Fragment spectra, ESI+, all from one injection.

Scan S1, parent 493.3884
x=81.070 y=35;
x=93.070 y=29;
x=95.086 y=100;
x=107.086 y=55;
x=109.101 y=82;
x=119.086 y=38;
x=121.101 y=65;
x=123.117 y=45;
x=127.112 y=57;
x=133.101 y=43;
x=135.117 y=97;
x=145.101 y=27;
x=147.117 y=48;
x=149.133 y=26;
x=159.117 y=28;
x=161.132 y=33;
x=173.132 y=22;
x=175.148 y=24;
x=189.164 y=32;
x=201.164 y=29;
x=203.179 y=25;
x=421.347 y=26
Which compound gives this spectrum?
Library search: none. No formula scored well. Small ions: 119.086 C9H11+, 109.101 C8H13+, 107.086 C8H11+, 95.086 C7H11+, 93.070 C7H9+, 81.070 C6H9+. Retention 4.3 min.

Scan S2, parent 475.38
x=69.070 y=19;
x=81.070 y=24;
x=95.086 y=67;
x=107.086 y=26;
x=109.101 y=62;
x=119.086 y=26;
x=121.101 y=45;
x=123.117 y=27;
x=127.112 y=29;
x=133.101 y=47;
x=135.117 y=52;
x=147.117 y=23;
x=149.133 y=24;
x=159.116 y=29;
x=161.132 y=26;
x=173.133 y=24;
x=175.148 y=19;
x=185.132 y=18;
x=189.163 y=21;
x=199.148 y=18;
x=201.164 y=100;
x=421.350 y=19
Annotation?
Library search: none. No formula scored well. Small ions: 119.086 C9H11+, 109.101 C8H13+, 107.086 C8H11+, 95.086 C7H11+, 81.070 C6H9+, 69.070 C5H9+. Retention 3.9 min.

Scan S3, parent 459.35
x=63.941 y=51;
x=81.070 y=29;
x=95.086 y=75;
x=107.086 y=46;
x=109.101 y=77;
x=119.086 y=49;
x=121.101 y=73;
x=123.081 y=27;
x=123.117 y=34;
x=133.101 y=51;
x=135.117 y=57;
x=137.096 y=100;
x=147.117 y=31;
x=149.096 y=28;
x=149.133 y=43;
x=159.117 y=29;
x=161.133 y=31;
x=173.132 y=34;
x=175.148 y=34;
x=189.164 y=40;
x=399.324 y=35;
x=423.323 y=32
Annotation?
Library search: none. No formula scored well. Small ions: 123.081 C8H11O+, 119.086 C9H11+, 109.101 C8H13+, 107.086 C8H11+, 95.086 C7H11+, 81.070 C6H9+. Retention 4.1 min.

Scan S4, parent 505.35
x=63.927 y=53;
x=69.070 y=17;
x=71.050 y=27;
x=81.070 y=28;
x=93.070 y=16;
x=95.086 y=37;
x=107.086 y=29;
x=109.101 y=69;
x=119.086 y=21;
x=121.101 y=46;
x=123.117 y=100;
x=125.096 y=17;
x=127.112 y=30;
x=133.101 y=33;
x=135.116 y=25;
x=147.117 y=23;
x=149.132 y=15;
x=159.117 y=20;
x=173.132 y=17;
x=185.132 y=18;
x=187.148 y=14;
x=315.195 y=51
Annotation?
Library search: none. No formula scored well. Small ions: 125.096 C8H13O+, 119.086 C9H11+, 109.101 C8H13+, 107.086 C8H11+, 95.086 C7H11+, 93.070 C7H9+, 81.070 C6H9+, 71.050 C4H7O+, 69.070 C5H9+. Retention 3.9 min.

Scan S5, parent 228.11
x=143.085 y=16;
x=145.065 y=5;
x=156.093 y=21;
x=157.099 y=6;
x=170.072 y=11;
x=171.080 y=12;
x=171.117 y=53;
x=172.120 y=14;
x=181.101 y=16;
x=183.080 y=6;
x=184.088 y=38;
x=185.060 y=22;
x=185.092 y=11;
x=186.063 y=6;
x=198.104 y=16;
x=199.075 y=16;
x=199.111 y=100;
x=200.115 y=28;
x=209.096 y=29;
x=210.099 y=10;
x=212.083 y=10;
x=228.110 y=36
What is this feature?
Composition C15H15O2+; not identified further. What was isolated is the M+1 isotope of that ion. Estimated probability 0.97. Retention 3.8 min.

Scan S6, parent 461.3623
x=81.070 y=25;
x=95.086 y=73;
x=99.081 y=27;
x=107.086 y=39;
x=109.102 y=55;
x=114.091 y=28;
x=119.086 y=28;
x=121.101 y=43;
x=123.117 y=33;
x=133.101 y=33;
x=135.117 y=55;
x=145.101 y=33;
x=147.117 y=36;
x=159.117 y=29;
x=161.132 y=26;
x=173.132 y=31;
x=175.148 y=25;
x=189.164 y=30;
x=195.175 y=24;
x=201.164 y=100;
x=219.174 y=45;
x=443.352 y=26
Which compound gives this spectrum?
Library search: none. No formula scored well. Small ions: 119.086 C9H11+, 109.102 C8H13+, 107.086 C8H11+, 99.081 C6H11O+, 95.086 C7H11+, 81.070 C6H9+. Retention 4.1 min.

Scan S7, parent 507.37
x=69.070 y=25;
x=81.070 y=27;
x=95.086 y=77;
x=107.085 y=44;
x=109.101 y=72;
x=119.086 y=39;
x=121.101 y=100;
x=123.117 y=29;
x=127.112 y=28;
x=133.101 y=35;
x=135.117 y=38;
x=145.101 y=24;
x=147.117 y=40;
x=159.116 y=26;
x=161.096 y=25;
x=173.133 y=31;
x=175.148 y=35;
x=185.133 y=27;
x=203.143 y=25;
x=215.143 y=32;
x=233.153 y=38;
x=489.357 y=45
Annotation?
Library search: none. No formula scored well. Small ions: 127.112 C8H15O+, 119.086 C9H11+, 109.101 C8H13+, 107.085 C8H11+, 95.086 C7H11+, 81.070 C6H9+, 69.070 C5H9+. Retention 4.0 min.

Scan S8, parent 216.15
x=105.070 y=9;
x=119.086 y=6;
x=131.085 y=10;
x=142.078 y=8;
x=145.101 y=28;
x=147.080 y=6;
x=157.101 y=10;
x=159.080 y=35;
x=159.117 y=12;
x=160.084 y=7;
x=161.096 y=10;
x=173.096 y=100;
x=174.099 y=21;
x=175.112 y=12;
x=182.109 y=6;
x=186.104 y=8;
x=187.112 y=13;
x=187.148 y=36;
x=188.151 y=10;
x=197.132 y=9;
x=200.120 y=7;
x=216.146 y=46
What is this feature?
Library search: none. No formula scored well. Small ions: 157.101 C12H13+, 131.085 C10H11+, 119.086 C9H11+, 105.070 C8H9+. Retention 4.1 min.

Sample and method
Sample origin: Euphorbiaceae
MS platform: Q-Exactive Plus
Preparation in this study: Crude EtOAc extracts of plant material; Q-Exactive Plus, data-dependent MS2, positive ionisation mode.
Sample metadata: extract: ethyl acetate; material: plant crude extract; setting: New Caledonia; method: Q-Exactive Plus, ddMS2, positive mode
Title: New Caledonian Euphorbiaceae part1
Accession: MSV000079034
